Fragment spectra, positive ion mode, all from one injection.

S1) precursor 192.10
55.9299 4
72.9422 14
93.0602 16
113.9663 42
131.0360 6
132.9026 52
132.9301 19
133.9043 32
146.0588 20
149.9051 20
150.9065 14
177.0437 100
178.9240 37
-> Reads as inorganic or metal-containing ion. This scan alone may not settle the call. Estimated probability 0.78. The spectrum may be mixed. Retention time: 376 s.

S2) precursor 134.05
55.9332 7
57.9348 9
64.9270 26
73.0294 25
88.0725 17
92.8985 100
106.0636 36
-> Reads as inorganic or metal-containing ion. Estimated probability 0.80. Retention time: 376 s.

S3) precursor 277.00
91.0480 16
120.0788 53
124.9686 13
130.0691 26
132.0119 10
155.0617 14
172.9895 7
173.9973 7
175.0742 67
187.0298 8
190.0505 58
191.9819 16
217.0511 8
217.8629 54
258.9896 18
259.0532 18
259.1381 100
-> Reads as inorganic or metal-containing ion. This scan alone may not settle the call. Estimated probability 0.78. Retention time: 377 s.

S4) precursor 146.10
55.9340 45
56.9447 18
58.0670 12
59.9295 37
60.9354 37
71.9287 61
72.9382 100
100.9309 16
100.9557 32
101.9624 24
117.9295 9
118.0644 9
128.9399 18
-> Reads as inorganic or metal-containing ion. Estimated probability 0.80. Retention time: 377 s.

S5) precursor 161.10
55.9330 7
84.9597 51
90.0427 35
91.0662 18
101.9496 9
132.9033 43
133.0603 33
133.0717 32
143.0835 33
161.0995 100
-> Reads as inorganic or metal-containing ion. This scan alone may not settle the call. Estimated probability 0.78. Retention time: 377 s.

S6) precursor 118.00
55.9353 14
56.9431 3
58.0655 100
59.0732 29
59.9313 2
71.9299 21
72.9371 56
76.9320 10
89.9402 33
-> Reads as inorganic or metal-containing ion. Estimated probability 0.80. Retention time: 377 s.

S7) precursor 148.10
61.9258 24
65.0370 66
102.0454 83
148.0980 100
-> Reads as inorganic or metal-containing ion. This scan alone may not settle the call. Estimated probability 0.74. Retention time: 376 s.

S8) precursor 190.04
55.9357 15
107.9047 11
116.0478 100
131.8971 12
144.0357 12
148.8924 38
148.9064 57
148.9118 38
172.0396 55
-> Reads as inorganic or metal-containing ion. This scan alone may not settle the call. Estimated probability 0.78. Retention time: 376 s.

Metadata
Source: Mus musculus
Acquired on: ABI Sciex 5600 TripleTOF
Study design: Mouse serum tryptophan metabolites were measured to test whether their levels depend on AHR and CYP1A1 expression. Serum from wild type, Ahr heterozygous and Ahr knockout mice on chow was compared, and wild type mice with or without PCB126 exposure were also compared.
Genotype: wild type
Material: serum
Treatment: none (chow diet)
Sample: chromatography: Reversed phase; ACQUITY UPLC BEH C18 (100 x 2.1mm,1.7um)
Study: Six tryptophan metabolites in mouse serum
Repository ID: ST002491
